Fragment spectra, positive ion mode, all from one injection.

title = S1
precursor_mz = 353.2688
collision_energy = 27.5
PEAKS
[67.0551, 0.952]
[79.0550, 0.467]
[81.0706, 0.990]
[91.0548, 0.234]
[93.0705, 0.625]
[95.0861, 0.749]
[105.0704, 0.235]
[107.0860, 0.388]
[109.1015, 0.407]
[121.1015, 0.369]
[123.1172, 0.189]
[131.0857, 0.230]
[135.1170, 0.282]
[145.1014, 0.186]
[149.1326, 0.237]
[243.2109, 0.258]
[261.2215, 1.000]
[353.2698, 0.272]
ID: Tentatively the lipid MG 18:3 (C21H36O4, [M+H]+). Confidence 0.57.
Assigned peaks: 67.0551 C5H7+ | 79.0550 C6H7+ | 81.0706 C6H9+ | 91.0548 C7H7+ | 93.0705 C7H9+ | 95.0861 C7H11+ | 105.0704 C8H9+ | 107.0860 C8H11+ | 109.1015 C8H13+ | 121.1015 C9H13+ | 123.1172 C9H15+ | 131.0857 C10H11+ | 135.1170 C10H15+ | 145.1014 C11H13+ | 149.1326 C11H17+ | 243.2109 C18H27+ | 261.2215 C18H29O+ | 353.2698 C21H37O4+ (precursor)

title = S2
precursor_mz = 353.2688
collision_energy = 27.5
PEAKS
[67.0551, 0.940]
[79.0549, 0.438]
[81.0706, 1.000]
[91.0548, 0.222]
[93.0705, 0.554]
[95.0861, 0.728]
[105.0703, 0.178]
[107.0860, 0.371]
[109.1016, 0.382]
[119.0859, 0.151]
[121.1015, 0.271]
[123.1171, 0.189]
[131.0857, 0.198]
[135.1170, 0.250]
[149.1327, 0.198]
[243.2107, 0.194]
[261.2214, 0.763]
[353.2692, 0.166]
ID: Tentatively the lipid MG 18:3 (C21H36O4, [M+H]+). Confidence 0.57.
Assigned peaks: 67.0551 C5H7+ | 79.0549 C6H7+ | 81.0706 C6H9+ | 91.0548 C7H7+ | 93.0705 C7H9+ | 95.0861 C7H11+ | 105.0703 C8H9+ | 107.0860 C8H11+ | 109.1016 C8H13+ | 119.0859 C9H11+ | 121.1015 C9H13+ | 123.1171 C9H15+ | 131.0857 C10H11+ | 135.1170 C10H15+ | 149.1327 C11H17+ | 243.2107 C18H27+ | 261.2214 C18H29O+ | 353.2692 C21H37O4+ (precursor)

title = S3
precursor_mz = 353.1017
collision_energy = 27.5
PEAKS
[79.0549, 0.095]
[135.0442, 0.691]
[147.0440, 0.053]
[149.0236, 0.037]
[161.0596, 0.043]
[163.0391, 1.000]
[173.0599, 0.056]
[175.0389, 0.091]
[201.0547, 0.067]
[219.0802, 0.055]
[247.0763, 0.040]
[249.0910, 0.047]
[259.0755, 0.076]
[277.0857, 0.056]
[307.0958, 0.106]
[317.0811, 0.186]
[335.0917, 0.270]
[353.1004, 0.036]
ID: [M+H]+ of C20H16O6; probably Savinin, O=C1OCC(Cc2ccc3c(c2)OCO3)C1=Cc1ccc2c(c1)OCO2 or a near isomer. Confidence 0.77.
Candidates for C20H16O6 [M+H]+, with the chance of each: Savinin, O=C1OCC(Cc2ccc3c(c2)OCO3)C1=Cc1ccc2c(c1)OCO2 0.13 | O=C1OCC(Cc2ccc3c(c2)OCO3)C1=Cc1cccc2c1OCO2 0.05 | none of these 0.82
Assigned peaks: 79.0549 C6H7+ | 135.0442 C8H7O2+ | 147.0440 C9H7O2+ | 161.0596 C10H9O2+ | 163.0391 C9H7O3+ | 173.0599 C11H9O2+ | 175.0389 C10H7O3+ | 201.0547 C12H9O3+ | 219.0802 C16H11O+ | 247.0763 C17H11O2+ | 249.0910 C17H13O2+ | 259.0755 C18H11O2+ | 277.0857 C18H13O3+ | 317.0811 C20H13O4+ | 335.0917 C20H15O5+ | 353.1004 C20H17O6+ (precursor)

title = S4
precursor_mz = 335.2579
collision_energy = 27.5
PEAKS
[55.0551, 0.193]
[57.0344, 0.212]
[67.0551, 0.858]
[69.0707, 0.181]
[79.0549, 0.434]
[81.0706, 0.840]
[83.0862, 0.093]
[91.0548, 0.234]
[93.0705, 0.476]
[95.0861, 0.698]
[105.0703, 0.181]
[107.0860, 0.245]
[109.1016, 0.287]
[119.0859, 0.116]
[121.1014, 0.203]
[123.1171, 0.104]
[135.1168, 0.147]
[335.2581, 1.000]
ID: Tentatively the lipid MG 18:3 (C21H36O4, [M+H-H2O]+). Confidence 0.60.
Assigned peaks: 55.0551 C4H7+ | 57.0344 C3H5O+ | 67.0551 C5H7+ | 69.0707 C5H9+ | 79.0549 C6H7+ | 81.0706 C6H9+ | 83.0862 C6H11+ | 91.0548 C7H7+ | 93.0705 C7H9+ | 95.0861 C7H11+ | 105.0703 C8H9+ | 107.0860 C8H11+ | 109.1016 C8H13+ | 119.0859 C9H11+ | 121.1014 C9H13+ | 123.1171 C9H15+ | 135.1168 C10H15+ | 335.2581 C21H35O3+ (precursor)

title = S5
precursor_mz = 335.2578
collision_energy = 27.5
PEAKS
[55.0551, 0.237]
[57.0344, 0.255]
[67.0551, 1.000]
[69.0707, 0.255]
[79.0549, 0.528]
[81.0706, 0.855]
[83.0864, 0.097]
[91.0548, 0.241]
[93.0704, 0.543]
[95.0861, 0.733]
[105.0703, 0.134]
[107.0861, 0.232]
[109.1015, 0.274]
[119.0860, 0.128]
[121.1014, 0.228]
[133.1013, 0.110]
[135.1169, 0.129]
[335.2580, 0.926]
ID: Tentatively the lipid MG 18:3 (C21H36O4, [M+H-H2O]+). Confidence 0.60.
Assigned peaks: 55.0551 C4H7+ | 57.0344 C3H5O+ | 67.0551 C5H7+ | 69.0707 C5H9+ | 79.0549 C6H7+ | 81.0706 C6H9+ | 83.0864 C6H11+ | 91.0548 C7H7+ | 93.0704 C7H9+ | 95.0861 C7H11+ | 105.0703 C8H9+ | 107.0861 C8H11+ | 109.1015 C8H13+ | 119.0860 C9H11+ | 121.1014 C9H13+ | 133.1013 C10H13+ | 135.1169 C10H15+ | 335.2580 C21H35O3+ (precursor)

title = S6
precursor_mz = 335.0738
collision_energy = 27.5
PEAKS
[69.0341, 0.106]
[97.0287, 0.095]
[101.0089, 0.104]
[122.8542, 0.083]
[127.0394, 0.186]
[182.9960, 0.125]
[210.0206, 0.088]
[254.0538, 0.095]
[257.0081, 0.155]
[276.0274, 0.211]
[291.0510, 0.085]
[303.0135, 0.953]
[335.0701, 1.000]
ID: Low-mass fragments fit 127.0394 C6H7O3+, 97.0287 C5H5O2+. Formula: undetermined. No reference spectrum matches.

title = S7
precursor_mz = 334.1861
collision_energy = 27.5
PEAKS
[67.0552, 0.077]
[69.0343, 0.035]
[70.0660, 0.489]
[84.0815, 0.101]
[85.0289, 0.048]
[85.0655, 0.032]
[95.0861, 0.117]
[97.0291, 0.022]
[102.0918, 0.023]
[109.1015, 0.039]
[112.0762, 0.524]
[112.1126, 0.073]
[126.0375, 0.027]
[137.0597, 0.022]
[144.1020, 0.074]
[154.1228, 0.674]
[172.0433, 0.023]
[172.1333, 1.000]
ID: Tentative composition C15H28NO7+. Confidence 0.54.
Assigned peaks: 67.0552 C5H7+ | 70.0660 C4H8N+ | 84.0815 C5H10N+ | 85.0289 C4H5O2+ | 95.0861 C7H11+ | 112.0762 C6H10NO+ | 112.1126 C7H14N+ | 144.1020 C7H14NO2+ | 154.1228 C9H16NO+ | 172.1333 C9H18NO2+

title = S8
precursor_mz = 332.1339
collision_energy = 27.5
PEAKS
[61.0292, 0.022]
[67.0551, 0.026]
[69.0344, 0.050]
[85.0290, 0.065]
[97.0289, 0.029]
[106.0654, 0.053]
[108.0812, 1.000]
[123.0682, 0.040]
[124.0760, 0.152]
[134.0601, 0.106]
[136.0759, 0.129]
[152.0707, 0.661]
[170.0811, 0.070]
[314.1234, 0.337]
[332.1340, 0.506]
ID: [M+H]+ of C14H21NO8; a weak lead is Pyridoxine + O-Hex, Cc1ncc(COC2OC(CO)C(O)C(O)C2O)c(CO)c1O or something close to it. Confidence 0.68.
Candidates for C14H21NO8 [M+H]+, with the chance of each: Pyridoxine + O-Hex, Cc1ncc(COC2OC(CO)C(O)C(O)C2O)c(CO)c1O 0.24 | Cc1ncc(COCC2OC(O)C(O)C(O)C2O)c(CO)c1O 0.06 | Cc1ncc(COC2(CO)OC(CO)C(O)C2O)c(CO)c1O 0.04 | none of these 0.66
Assigned peaks: 69.0344 C4H5O+ | 85.0290 C4H5O2+ | 106.0654 C7H8N+ | 108.0812 C7H10N+ | 124.0760 C7H10NO+ | 134.0601 C8H8NO+ | 136.0759 C8H10NO+ | 152.0707 C8H10NO2+ | 170.0811 C8H12NO3+ | 314.1234 C14H20NO7+ | 332.1340 C14H22NO8+ (precursor)

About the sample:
Study organism: Punica granatum
MS platform: Q Exactive
Data set: Reference metabolome of Punica granatum, several tissues, redundant spectra removed
